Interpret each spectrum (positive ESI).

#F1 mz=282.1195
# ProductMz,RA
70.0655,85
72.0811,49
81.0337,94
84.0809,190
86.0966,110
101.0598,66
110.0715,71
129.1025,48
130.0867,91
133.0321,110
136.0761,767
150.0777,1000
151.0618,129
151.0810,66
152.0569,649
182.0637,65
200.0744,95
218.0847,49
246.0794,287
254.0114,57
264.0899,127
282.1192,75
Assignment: Tentative composition C11H16N5O4+. Confidence 0.66. Observed at 20 s.
Peak formulas, by exact mass: 70.0655 C4H8N+ | 72.0811 C4H10N+ | 81.0337 C5H5O+ | 84.0809 C5H10N+ (loss of C6H6N4O4) | 86.0966 C5H12N+ (loss of C6H4N4O4) | 101.0598 C5H9O2+ (loss of C6H7N5O2) | 110.0715 C5H8N3+ (loss of C6H8N2O4) | 129.1025 C6H13N2O+ (loss of C5H3N3O3) | 130.0867 C6H12NO2+ (loss of C5H4N4O2) | 136.0761 C8H10NO+ (loss of C3H6N4O3) | 150.0777 C6H8N5+ (loss of C5H8O4) | 151.0618 C6H7N4O+ (loss of C5H9NO3) | 152.0569 C5H6N5O+ (loss of C6H10O3) | 282.1192 precursor

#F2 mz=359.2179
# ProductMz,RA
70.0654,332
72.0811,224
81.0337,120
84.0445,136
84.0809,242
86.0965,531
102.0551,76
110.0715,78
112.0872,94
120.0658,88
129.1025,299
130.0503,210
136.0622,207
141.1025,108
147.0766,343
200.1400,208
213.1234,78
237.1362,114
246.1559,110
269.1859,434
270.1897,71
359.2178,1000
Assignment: Small ions: 147.0766 C5H11N2O3+, 141.1025 C7H13N2O+, 136.0622 C5H6N5+, 130.0503 C5H8NO3+, 129.1025 C6H13N2O+, 120.0658 C4H10NO3+, 112.0872 C5H10N3+, 110.0715 C5H8N3+, 102.0551 C4H8NO2+, 86.0965 C5H12N+, 84.0809 C5H10N+, 84.0445 C4H6NO+, 81.0337 C5H5O+, 72.0811 C4H10N+, 70.0654 C4H8N+. Formula candidates: C17H31N2O6+, score 0.31. Observed at 26 s.

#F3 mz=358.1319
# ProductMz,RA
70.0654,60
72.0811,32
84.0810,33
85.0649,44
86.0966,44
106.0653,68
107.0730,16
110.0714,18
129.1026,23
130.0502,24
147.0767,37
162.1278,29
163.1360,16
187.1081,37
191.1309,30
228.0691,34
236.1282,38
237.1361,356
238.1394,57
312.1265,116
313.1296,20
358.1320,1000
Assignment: Losses from the precursor: CH2O2 to 312.1265. Small ions: 162.1278 C11H16N+, 147.0767 C5H11N2O3+, 130.0502 C5H8NO3+, 129.1026 C6H13N2O+, 106.0653 C7H8N+, 86.0966 C5H12N+, 85.0649 C5H9O+, 84.0810 C5H10N+, 72.0811 C4H10N+, 70.0654 C4H8N+. Formula candidates: C18H21N3O3P+, score 0.13. Observed at 29 s.

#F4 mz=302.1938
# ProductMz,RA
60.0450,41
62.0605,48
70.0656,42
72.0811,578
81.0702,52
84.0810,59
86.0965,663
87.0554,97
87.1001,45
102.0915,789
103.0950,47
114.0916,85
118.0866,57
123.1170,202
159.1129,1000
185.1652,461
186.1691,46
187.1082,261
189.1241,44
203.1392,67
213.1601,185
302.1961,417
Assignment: Tentative composition C15H28NO5+. Confidence 0.71. Observed at 46 s.
Peak formulas, by exact mass: 60.0450 C2H6NO+ | 62.0605 C2H8NO+ | 70.0656 C4H8N+ | 72.0811 C4H10N+ | 81.0702 C6H9+ | 84.0810 C5H10N+ | 86.0965 C5H12N+ | 102.0915 C5H12NO+ | 114.0916 C6H12NO+ (loss of C9H16O4) | 118.0866 C5H12NO2+ (loss of C10H16O3) | 123.1170 C9H15+ (loss of C6H13NO5) | 302.1961 precursor

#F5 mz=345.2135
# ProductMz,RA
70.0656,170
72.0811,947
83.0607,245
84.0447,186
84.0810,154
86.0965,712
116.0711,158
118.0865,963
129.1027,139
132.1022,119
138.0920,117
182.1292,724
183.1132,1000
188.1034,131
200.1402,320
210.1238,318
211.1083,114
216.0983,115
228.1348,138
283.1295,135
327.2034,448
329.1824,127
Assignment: [M+H]+ of C15H28N4O5; a weak lead is Gln-Val-Val, CC(C)C(NC(=O)C(NC(=O)C(N)CCC(N)=O)C(C)C)C(=O)O or something close to it. Confidence 0.51. Observed at 46 s.
Chance of each structure for C15H28N4O5 [M+H]+: Gln-Val-Val, CC(C)C(NC(=O)C(NC(=O)C(N)CCC(N)=O)C(C)C)C(=O)O: 0.39 | not listed: 0.61
Peak formulas, by exact mass: 70.0656 C4H8N+ | 72.0811 C4H10N+ | 83.0607 C4H7N2+ | 84.0447 C4H6NO+ | 84.0810 C5H10N+ | 86.0965 C5H12N+ | 116.0711 C5H10NO2+ | 118.0865 C5H12NO2+ | 129.1027 C6H13N2O+ | 132.1022 C6H14NO2+ | 138.0920 C8H12NO+ | 182.1292 C9H16N3O+ (loss of C6H13NO4) | 183.1132 C9H15N2O2+ (loss of C6H14N2O3) | 188.1034 C7H14N3O3+ (loss of C8H15NO2) | 200.1402 C9H18N3O2+ (loss of C6H11NO3) | 210.1238 C10H16N3O2+ (loss of C5H13NO3) | 211.1083 C10H15N2O3+ (loss of C5H14N2O2) | 216.0983 C8H14N3O4+ (loss of C7H15NO) | 228.1348 C10H18N3O3+ (loss of C5H11NO2) | 327.2034 C15H27N4O4+ (loss of H2O) | 329.1824 C14H25N4O5+ (loss of CH4)

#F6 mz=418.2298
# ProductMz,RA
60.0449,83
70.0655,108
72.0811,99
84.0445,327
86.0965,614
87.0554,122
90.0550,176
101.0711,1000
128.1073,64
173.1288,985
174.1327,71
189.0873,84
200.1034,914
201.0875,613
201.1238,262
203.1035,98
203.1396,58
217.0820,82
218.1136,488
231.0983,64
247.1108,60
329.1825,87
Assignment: C17H32N5O7+; most likely C17H31N5O7 as [M+H]+. No structure assigned. Confidence 0.90. Observed at 48 s.
Peak formulas, by exact mass: 60.0449 C2H6NO+ | 70.0655 C4H8N+ | 72.0811 C4H10N+ | 84.0445 C4H6NO+ | 86.0965 C5H12N+ | 87.0554 C3H7N2O+ | 90.0550 C3H8NO2+ | 101.0711 C4H9N2O+ | 128.1073 C7H14NO+ | 173.1288 C8H17N2O2+ | 189.0873 C7H13N2O4+ | 200.1034 C8H14N3O3+ | 201.0875 C8H13N2O4+ | 201.1238 C9H17N2O3+ | 203.1035 C8H15N2O4+ | 203.1396 C9H19N2O3+ | 217.0820 C8H13N2O5+ | 218.1136 C8H16N3O4+ | 231.0983 C9H15N2O5+ (loss of C8H17N3O2) | 329.1825 C14H25N4O5+ (loss of C3H7NO2)

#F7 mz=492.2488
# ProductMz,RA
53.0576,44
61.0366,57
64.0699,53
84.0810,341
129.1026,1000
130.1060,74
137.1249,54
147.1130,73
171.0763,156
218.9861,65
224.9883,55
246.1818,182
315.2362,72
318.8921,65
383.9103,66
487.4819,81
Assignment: Small ions: 171.0763 C7H11N2O3+, 147.1130 C6H15N2O2+, 129.1026 C6H13N2O+, 84.0810 C5H10N+. Observed at 78 s.

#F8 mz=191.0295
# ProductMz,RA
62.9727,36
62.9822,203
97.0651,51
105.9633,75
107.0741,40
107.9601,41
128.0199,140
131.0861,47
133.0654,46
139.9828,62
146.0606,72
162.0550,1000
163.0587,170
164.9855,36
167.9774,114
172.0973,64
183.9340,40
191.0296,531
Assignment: Unknown. Observed at 99 s.

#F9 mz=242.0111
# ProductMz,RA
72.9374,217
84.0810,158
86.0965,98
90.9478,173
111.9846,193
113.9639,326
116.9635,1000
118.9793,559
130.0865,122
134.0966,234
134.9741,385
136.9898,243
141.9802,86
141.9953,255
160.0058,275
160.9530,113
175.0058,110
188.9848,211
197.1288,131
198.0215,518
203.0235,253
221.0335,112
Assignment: Reads as inorganic or metal-containing ion. Confidence 0.80. Observed at 99 s.

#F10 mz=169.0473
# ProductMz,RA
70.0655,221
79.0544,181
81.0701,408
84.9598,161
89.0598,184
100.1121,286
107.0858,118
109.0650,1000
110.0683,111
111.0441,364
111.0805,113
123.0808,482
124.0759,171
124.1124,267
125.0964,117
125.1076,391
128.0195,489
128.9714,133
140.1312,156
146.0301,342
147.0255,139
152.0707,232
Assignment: Small ions: 89.0598 C4H9O2+. Observed at 103 s.

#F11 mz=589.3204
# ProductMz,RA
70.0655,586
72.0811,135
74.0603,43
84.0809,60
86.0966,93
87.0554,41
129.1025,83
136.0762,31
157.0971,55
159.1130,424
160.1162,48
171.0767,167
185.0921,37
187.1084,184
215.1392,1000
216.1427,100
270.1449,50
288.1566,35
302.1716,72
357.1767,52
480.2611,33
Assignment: Small ions: 171.0767 C7H11N2O3+, 159.1130 C7H15N2O2+, 157.0971 C7H13N2O2+, 129.1025 C6H13N2O+, 86.0966 C5H12N+, 84.0809 C5H10N+, 72.0811 C4H10N+, 70.0655 C4H8N+. Observed at 133 s.

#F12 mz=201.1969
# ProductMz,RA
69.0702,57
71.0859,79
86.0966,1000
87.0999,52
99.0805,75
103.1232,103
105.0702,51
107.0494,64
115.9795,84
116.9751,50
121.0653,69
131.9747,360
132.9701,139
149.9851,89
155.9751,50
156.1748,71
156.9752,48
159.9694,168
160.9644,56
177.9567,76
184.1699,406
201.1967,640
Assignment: C11H25N2O+; most likely C11H24N2O as [M+H]+. No structure assigned. Class: Carboximidic acids and derivatives. A better scan would help confirm this. Confidence 0.92. Observed at 136 s.
Chance of each structure for C11H24N2O [M+H]+: N-(5-aminopentyl)-4-methylpentanamide, CC(C)CCC(=O)NCCCCCN (in silico): 0.11 | N-(5-aminopentyl)hexanamide, CCCCCC(=O)NCCCCCN (in silico): 0.04 | not listed: 0.85
Peak formulas, by exact mass: 69.0702 C5H9+ (loss of C6H16N2O) | 71.0859 C5H11+ (loss of C6H14N2O) | 86.0966 C5H12N+ (loss of C6H13NO) | 99.0805 C6H11O+ (loss of C5H14N2) | 103.1232 C5H15N2+ (loss of C6H10O) | 105.0702 C8H9+ (loss of C3H16N2O) | 156.1748 C10H22N+ (loss of CH3NO) | 184.1699 C11H22NO+ (loss of NH3) | 201.1967 precursor

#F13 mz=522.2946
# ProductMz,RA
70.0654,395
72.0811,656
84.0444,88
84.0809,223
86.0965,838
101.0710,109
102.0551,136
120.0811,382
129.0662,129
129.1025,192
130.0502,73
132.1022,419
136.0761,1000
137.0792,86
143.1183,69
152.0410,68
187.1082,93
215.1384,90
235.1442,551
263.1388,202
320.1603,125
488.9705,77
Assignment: Tentative composition C25H40N5O7+. Confidence 0.67. Observed at 152 s.
Peak formulas, by exact mass: 70.0654 C4H8N+ | 72.0811 C4H10N+ | 84.0444 C4H6NO+ | 84.0809 C5H10N+ | 86.0965 C5H12N+ | 101.0710 C4H9N2O+ | 102.0551 C4H8NO2+ | 120.0811 C8H10N+ | 129.0662 C5H9N2O2+ | 129.1025 C6H13N2O+ | 130.0502 C5H8NO3+ | 132.1022 C6H14NO2+ | 136.0761 C8H10NO+ | 143.1183 C7H15N2O+ | 187.1082 C8H15N2O3+ | 235.1442 C13H19N2O2+ | 263.1388 C14H19N2O3+ | 320.1603 C16H22N3O4+

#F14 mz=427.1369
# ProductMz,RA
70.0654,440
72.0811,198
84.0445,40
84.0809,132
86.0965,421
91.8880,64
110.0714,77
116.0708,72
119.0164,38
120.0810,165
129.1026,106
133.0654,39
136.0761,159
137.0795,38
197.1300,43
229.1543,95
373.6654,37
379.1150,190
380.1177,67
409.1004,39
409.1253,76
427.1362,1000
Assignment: Small ions: 136.0761 C8H10NO+, 129.1026 C6H13N2O+, 120.0810 C8H10N+, 116.0708 C5H10NO2+, 110.0714 C5H8N3+, 86.0965 C5H12N+, 84.0809 C5H10N+, 84.0445 C4H6NO+, 72.0811 C4H10N+, 70.0654 C4H8N+. Formula candidates: C19H19N6O6+, score 0.10. Observed at 160 s.

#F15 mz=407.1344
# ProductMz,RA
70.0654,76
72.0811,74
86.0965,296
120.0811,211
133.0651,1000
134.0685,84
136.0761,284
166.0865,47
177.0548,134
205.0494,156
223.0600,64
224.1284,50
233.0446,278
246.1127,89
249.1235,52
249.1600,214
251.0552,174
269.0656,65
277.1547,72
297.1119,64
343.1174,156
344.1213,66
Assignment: Small ions: 136.0761 C8H10NO+, 120.0811 C8H10N+, 86.0965 C5H12N+, 72.0811 C4H10N+, 70.0654 C4H8N+. Observed at 174 s.
